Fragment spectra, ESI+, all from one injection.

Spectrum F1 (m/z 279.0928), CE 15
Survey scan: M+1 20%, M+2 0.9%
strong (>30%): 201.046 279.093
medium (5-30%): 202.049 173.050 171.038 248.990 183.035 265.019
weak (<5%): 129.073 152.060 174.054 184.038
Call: [M+H]+ of C18H15OP, probably Triphenylphosphine oxide, O=P(c1ccccc1)(c1ccccc1)c1ccccc1. This scan alone may not settle the call. (p = 0.75). RT = 2.6 min.
Chance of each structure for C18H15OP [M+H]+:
- Triphenylphosphine oxide, O=P(c1ccccc1)(c1ccccc1)c1ccccc1: 0.75
- none of these: 0.25
Peak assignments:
- 279.093 = C18H16OP+ precursor
- 201.046 = C12H10OP+ (loss of C6H6)

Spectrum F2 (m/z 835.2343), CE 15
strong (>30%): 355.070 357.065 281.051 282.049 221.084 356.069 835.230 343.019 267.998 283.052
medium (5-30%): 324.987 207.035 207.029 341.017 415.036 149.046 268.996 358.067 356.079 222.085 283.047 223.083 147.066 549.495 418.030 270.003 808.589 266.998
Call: Fragments with one fitting formula: 149.046 C6H5N4O+, 147.066 C7H7N4+. The spectrum may be mixed. RT = 2.7 min

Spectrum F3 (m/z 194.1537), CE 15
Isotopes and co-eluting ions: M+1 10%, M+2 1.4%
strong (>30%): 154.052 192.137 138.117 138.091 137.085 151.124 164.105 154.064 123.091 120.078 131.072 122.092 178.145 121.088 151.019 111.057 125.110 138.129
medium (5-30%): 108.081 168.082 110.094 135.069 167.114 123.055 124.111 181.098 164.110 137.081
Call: Precursor loses C4H8 to 138.091. Fragments with one fitting formula: 138.091 C8H12NO+, 123.091 C7H11N2+, 108.081 C7H10N+. RT = 2.8 min

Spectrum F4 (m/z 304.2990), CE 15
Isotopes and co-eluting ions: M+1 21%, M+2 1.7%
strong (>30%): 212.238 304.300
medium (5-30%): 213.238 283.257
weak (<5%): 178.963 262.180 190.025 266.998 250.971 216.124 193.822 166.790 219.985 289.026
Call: Tentatively Benzododecinium, CCCCCCCCCCCC[N+](C)(C)Cc1ccccc1 or a related isomer (C21H38N, [M]+). (p = 0.56). RT = 2.8 min.
Chance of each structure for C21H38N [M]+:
- Benzododecinium, CCCCCCCCCCCC[N+](C)(C)Cc1ccccc1: 0.56
- none of these: 0.44
Peak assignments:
- 304.300 = C21H38N+ precursor
- 212.238 = C14H30N+ (loss of C7H8)

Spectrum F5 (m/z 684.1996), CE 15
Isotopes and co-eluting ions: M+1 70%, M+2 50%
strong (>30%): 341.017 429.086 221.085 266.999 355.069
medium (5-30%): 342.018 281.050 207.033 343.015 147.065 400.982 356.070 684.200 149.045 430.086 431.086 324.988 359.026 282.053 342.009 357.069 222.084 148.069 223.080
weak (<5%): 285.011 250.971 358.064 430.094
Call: Fragments with one fitting formula: 149.045 C6H5N4O+, 147.065 C6H11O4+. RT = 2.8 min

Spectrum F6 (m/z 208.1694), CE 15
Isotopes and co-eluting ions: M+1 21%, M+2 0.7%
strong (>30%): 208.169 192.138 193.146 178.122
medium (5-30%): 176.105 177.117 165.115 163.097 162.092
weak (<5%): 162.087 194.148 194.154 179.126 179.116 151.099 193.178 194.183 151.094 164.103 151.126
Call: Ion formula probably C13H22NO+. (p = 0.57). RT = 2.8 min.
Chance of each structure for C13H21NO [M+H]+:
- CC(C)(C)c1ccc(O)c(C(C)(C)C)n1 (in silico): 0.13
- none of these: 0.87
Peak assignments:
- 208.169 = C13H22NO+ precursor
- 194.154 = C12H20NO+ (loss of CH2)
- 193.146 = C12H19NO+•
- 192.138 = C12H18NO+ (loss of CH4)
- 178.122 = C11H16NO+ (loss of C2H6)
- 165.115 = C10H15NO+•

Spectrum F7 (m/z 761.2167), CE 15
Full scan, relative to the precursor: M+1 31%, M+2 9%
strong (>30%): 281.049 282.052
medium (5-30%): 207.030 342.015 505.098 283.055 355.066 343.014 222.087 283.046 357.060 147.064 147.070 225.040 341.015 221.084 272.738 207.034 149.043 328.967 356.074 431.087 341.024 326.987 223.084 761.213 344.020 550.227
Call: Reads as siloxane background ion. (p = 0.95). RT = 2.8 min

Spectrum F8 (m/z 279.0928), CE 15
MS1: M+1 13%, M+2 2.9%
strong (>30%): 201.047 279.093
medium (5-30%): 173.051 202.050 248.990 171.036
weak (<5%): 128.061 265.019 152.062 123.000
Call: [M+H]+ of C18H15OP, probably Triphenylphosphine oxide, O=P(c1ccccc1)(c1ccccc1)c1ccccc1. (p = 0.70). RT = 2.9 min.
Chance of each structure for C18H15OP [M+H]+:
- Triphenylphosphine oxide, O=P(c1ccccc1)(c1ccccc1)c1ccccc1: 0.70
- none of these: 0.30
Peak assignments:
- 279.093 = C18H16OP+ precursor
- 201.047 = C12H10OP+ (loss of C6H6)

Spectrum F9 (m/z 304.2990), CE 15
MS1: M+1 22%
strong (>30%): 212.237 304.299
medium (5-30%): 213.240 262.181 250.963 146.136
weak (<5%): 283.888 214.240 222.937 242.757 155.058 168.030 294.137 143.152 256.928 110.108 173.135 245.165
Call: Tentatively Benzododecinium, CCCCCCCCCCCC[N+](C)(C)Cc1ccccc1 or a related isomer (C21H38N, [M]+). Class: Benzene and substituted derivatives. (p = 0.56). RT = 3.0 min.
Chance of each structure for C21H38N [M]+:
- Benzododecinium, CCCCCCCCCCCC[N+](C)(C)Cc1ccccc1: 0.56
- none of these: 0.44
Peak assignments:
- 304.299 = C21H38N+ precursor
- 212.237 = C14H30N+ (loss of C7H8)

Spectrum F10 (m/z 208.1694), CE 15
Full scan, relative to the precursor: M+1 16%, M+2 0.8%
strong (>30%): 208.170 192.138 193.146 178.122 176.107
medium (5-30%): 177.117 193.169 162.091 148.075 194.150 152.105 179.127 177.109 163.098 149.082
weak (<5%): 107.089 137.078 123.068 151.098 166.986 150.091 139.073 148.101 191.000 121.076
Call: C13H22NO+; most likely C13H21NO as [M+H]+. No structure assigned. This scan alone may not settle the call. (p = 0.71). RT = 3.1 min.
Peak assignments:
- 208.170 = C13H22NO+ precursor
- 193.146 = C12H19NO+•
- 192.138 = C12H18NO+ (loss of CH4)
- 178.122 = C11H16NO+ (loss of C2H6)

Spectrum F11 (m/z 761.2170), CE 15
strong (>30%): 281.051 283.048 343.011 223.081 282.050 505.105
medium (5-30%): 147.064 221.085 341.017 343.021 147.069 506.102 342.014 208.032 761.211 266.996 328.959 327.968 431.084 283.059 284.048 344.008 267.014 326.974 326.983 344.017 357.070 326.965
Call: Reads as siloxane background ion. This scan alone may not settle the call. (p = 0.93) The spectrum may be mixed. RT = 3.1 min

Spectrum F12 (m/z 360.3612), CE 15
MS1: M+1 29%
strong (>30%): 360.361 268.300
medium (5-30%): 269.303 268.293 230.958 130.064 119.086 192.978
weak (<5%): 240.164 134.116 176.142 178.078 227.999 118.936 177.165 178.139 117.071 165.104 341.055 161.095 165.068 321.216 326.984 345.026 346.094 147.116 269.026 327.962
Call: Ion formula probably C25H46N+. Class: Benzene and substituted derivatives. (p = 0.85). RT = 3.1 min.
Chance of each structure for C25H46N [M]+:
- Cetalkonium, CCCCCCCCCCCCCCCC[N+](C)(C)Cc1ccccc1: 0.24
- none of these: 0.76
Peak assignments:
- 360.361 = C25H46N+ precursor
- 268.300 = C18H38N+ (loss of C7H8)
- 176.142 = C12H18N+
- 119.086 = C9H11+

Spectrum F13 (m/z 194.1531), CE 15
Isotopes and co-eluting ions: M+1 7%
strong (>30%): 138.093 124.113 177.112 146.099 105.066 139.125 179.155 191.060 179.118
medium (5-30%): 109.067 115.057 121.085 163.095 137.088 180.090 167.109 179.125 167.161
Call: Ion formula probably C12H20NO+. This scan alone may not settle the call. Some main peaks are unassigned, so the spectrum may be mixed. RT = 3.2 min

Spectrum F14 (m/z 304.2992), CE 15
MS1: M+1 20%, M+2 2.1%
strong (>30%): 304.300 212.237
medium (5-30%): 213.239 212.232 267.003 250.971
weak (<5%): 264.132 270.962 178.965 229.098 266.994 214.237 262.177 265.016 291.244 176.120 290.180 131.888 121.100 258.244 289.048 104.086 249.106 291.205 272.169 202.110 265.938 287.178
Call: Tentatively Benzododecinium, CCCCCCCCCCCC[N+](C)(C)Cc1ccccc1 or a related isomer (C21H38N, [M]+). (p = 0.52). RT = 3.3 min.
Chance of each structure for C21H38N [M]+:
- Benzododecinium, CCCCCCCCCCCC[N+](C)(C)Cc1ccccc1: 0.24
- none of these: 0.76
Peak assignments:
- 304.300 = C21H38N+ precursor
- 212.237 = C14H30N+ (loss of C7H8)

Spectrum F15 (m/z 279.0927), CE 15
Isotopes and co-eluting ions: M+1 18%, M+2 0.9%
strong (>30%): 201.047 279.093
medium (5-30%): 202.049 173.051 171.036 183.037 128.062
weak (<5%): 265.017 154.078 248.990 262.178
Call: Tentatively Triphenylphosphine oxide, O=P(c1ccccc1)(c1ccccc1)c1ccccc1 (C18H15OP, [M+H]+). Class: Benzene and substituted derivatives. This scan alone may not settle the call. (p = 0.58). RT = 3.4 min.
Chance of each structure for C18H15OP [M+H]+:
- Triphenylphosphine oxide, O=P(c1ccccc1)(c1ccccc1)c1ccccc1: 0.58
- none of these: 0.42
Peak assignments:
- 279.093 = C18H16OP+ precursor
- 201.047 = C12H10OP+ (loss of C6H6)

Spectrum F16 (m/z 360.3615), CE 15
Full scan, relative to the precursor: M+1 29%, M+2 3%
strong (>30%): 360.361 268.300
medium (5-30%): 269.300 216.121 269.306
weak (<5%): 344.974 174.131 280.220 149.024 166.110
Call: Tentatively Cetalkonium, CCCCCCCCCCCCCCCC[N+](C)(C)Cc1ccccc1 or a related isomer (C25H46N, [M]+). Class: Benzene and substituted derivatives. (p = 0.62). RT = 3.4 min.
Chance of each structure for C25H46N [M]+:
- Cetalkonium, CCCCCCCCCCCCCCCC[N+](C)(C)Cc1ccccc1: 0.62
- benzyl-diethyl-tetradecylazanium, CCCCCCCCCCCCCC[N+](CC)(CC)Cc1ccccc1: 0.03
- none of these: 0.35
Peak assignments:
- 360.361 = C25H46N+ precursor
- 268.300 = C18H38N+ (loss of C7H8)

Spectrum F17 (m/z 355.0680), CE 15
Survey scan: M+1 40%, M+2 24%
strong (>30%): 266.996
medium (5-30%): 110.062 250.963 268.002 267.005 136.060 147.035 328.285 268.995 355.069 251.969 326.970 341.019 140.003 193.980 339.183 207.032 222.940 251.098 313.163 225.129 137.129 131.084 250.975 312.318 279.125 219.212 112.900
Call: No confident match or formula. RT = 3.5 min

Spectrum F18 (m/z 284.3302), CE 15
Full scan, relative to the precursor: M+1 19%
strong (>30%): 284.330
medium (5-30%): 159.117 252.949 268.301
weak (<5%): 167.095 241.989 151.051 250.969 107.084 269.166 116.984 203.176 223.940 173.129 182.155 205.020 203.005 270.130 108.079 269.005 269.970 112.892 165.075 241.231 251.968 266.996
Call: Ion formula probably C19H42N+. RT = 3.6 min

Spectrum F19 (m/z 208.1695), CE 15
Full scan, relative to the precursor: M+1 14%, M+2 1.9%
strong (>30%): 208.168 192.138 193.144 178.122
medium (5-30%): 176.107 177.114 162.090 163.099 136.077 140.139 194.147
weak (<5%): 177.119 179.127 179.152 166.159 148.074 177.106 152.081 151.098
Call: Ion formula probably C13H22NO+. This scan alone may not settle the call. RT = 3.6 min

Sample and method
Acquired on: Waters SYNAPT G2-S
